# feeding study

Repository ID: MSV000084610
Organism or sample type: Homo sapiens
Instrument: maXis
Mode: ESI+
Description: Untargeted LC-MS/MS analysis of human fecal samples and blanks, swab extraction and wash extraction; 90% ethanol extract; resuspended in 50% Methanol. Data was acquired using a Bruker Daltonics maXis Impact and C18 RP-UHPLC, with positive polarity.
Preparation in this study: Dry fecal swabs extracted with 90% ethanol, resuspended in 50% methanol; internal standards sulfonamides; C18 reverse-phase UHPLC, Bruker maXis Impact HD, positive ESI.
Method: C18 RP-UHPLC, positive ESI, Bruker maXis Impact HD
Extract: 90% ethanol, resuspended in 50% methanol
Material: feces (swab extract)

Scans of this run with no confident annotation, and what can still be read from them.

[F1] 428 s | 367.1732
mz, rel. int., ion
93.0711, 10, C7H9+
95.0508, 7, 
95.0836, 9, 
97.0641, 11, C6H9O+
99.0424, 9, C3H8NaO2+
110.0736, 6, 
113.0591, 10, C6H9O2+
121.1011, 12, C9H13+
123.0429, 16, 
123.0801, 25, C8H11O+
137.0958, 12, C9H13O+
139.0066, 12, 
151.0728, 8, C7H12NaO2+
157.0166, 8, 
159.1187, 9, 
163.1109, 8, 
169.0900, 9, 
177.0875, 6, C9H14NaO2+
179.1053, 9, 
181.0822, 21, C8H14NaO3+
182.1024, 8, 
183.0639, 11, 
189.0438, 7, 
191.0678, 10, C9H12NaO3+
193.0831, 10, C9H14NaO3+
209.0801, 21, 
223.0924, 7, C10H16NaO4+
237.1043, 11, 
277.1435, 10, 
293.1353, 7, C14H22NaO5+ (loss of C3H6O2)
295.1472, 9, 
307.1498, 9, C15H24NaO5+ (loss of C2H4O2)
309.1699, 6, 
365.1365, 100, 
365.1990, 8, 
367.1745, 6, C17H28NaO7+ (precursor)
Assignment: Ion formula probably C17H28NaO7+. The call may need more than this one scan.

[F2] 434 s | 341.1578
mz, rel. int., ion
79.0559, 3, 
85.0655, 3, 
91.0545, 3, 
95.0874, 6, 
101.0605, 4, C5H9O2+
105.0335, 100, C7H5O+
105.0720, 3, 
106.0370, 4, 
107.0861, 4, C8H11+
109.0655, 4, C7H9O+
109.1011, 4, 
111.0824, 5, 
113.0616, 3, 
119.0856, 4, C9H11+
121.1000, 6, 
123.0412, 4, 
123.0817, 8, C8H11O+
133.1006, 4, C10H13+
135.0812, 4, C9H11O+
137.0983, 4, 
139.0746, 6, 
153.0517, 3, 
153.0907, 3, 
157.0158, 3, 
159.1167, 3, 
163.0752, 63, C10H11O2+
164.0787, 6, 
179.0715, 5, C10H11O3+
179.1082, 3, 
181.0456, 3, 
181.0825, 3, 
183.0618, 5, C7H12NaO4+
209.0796, 18, C9H14NaO4+
235.1273, 5, 
339.1902, 3, 
341.1557, 4, C15H26NaO7+ (precursor)
Assignment: Ion formula probably C15H26NaO7+. The call may need more than this one scan.

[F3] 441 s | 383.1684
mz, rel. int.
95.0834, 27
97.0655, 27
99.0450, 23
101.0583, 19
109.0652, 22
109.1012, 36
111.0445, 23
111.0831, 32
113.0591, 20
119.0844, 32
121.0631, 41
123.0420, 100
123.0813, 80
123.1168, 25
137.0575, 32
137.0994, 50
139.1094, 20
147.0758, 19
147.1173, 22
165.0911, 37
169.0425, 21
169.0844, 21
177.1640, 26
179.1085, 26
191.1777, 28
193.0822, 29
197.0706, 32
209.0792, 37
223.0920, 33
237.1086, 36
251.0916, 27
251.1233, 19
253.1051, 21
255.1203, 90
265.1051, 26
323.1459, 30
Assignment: Ion formula probably C19H27O8+. This scan alone may not settle the call.

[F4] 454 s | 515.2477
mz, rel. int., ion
99.0448, 43, C5H7O2+
101.0606, 28, C5H9O2+
111.0805, 52, C7H11O+
113.0588, 25, C6H9O2+
115.0759, 43, C6H11O2+
121.0633, 27, 
121.1012, 31, C9H13+
123.0418, 100, 
123.0802, 79, C8H11O+
133.0848, 44, 
137.0578, 82, 
137.0962, 78, C9H13O+
139.0751, 40, C8H11O2+
161.1335, 29, C12H17+
179.0693, 44, 
179.1061, 48, C11H15O2+
181.0848, 95, 
183.0609, 40, 
193.0834, 28, 
195.0981, 46, 
197.0780, 80, 
209.0794, 63, 
219.1416, 22, 
237.1120, 67, 
239.0876, 24, 
239.1242, 23, 
253.1092, 24, 
255.1224, 81, 
265.1064, 24, 
267.1212, 76, 
269.1327, 29, 
281.1357, 28, 
283.2673, 24, 
311.1474, 41, 
512.4928, 23, 
513.2673, 49, 
Assignment: Ion formula probably C21H35N6O9+. The call may need more than this one scan.

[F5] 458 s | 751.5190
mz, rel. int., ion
99.0441, 1, C5H7O2+
123.0412, 4, 
123.0800, 1, C8H11O+
133.0856, 1, C6H13O3+
137.0573, 1, 
153.0522, 1, 
169.0877, 1, C9H13O3+
177.1143, 1, 
179.0695, 1, 
181.0830, 1, 
195.1019, 2, C11H15O3+
197.0775, 2, 
209.0787, 2, 
211.0933, 1, 
223.0921, 1, 
251.1273, 1, 
253.1060, 1, 
255.1191, 1, 
267.1196, 1, 
269.2492, 2, C17H33O2+
271.1143, 1, 
289.1405, 1, 
295.1513, 1, 
297.1281, 1, 
329.1570, 1, 
363.1821, 1, C20H27O6+
381.1889, 1, 
385.1795, 1, 
397.1881, 1, 
403.1920, 1, 
409.2160, 1, 
415.1954, 1, 
423.1957, 1, 
749.3836, 1, 
749.4200, 1, 
751.5200, 100, C37H76NaO13+ (precursor)
Assignment: Ion formula probably C37H76NaO13+. This ion alone may not settle the call.

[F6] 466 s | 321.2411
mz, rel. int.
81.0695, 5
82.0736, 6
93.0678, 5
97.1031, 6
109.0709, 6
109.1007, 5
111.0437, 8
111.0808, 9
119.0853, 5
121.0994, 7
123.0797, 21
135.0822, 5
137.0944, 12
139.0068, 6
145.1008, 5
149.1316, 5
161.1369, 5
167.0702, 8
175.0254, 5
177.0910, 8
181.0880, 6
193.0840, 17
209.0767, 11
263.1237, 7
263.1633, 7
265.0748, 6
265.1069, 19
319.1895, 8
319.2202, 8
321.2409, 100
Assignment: Ion formula probably C20H33O3+. This scan alone may not settle the call.

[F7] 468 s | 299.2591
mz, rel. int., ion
67.0548, 23, C5H7+
69.0705, 13, C5H9+
71.0859, 46, C5H11+
79.0551, 20, C6H7+
81.0707, 100, C6H9+
83.0852, 27, C6H11+
91.0556, 9, C7H7+
93.0698, 24, C7H9+
95.0860, 88, C7H11+
97.0657, 8, C6H9O+
97.1014, 23, C7H13+
105.0689, 18, C8H9+
107.0852, 46, C8H11+
109.1018, 51, C8H13+
111.1167, 7, C8H15+
119.0870, 16, C9H11+
121.1008, 28, C9H13+
123.0790, 18, C8H11O+
123.1169, 57, C9H15+
125.0972, 7, C8H13O+
133.1007, 30, C10H13+
135.0820, 7, C9H11O+
137.0952, 15, C9H13O+
137.1320, 8, C10H17+
141.1275, 92, C9H17O+
147.1176, 17, C11H15+
149.1327, 9, C11H17+
151.1126, 8, C10H15O+
151.1490, 10, C11H19+
161.1335, 19, C12H17+
169.1589, 9, C11H21O+
175.1503, 9, 
235.2431, 11, C17H31+ (loss of CH2O2 + H2O)
245.2249, 13, C18H29+ (loss of 3 H2O)
253.2534, 13, C17H33O+ (loss of CH2O2)
263.2360, 8, C18H31O+ (loss of 2 H2O)
Assignment: Tentatively 10-Oxooctadecanoic acid, CCCCCCCCC(=O)CCCCCCCCC(=O)O (C18H34O3, [M+H]+).
Possible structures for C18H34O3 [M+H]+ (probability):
- 10-Oxooctadecanoic acid, CCCCCCCCC(=O)CCCCCCCCC(=O)O, p=0.65
- none of these, p=0.35

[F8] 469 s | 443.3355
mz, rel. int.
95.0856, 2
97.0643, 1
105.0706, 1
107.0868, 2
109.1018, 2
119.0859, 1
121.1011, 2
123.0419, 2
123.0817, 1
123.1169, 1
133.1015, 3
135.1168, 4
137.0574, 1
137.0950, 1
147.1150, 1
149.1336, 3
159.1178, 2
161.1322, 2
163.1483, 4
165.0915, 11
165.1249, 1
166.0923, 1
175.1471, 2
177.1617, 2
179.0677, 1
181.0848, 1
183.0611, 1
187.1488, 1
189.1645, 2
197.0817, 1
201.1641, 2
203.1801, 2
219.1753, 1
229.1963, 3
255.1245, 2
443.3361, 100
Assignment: By mass alone: 163.1483 C12H19+, 159.1178 C12H15+, 149.1336 C11H17+, 133.1015 C10H13+, 123.1169 C9H15+, 123.0817 C8H11O+, 119.0859 C9H11+, 109.1018 C8H13+, 107.0868 C8H11+, 105.0706 C8H9+, 95.0856 C7H11+. No confident formula. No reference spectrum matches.
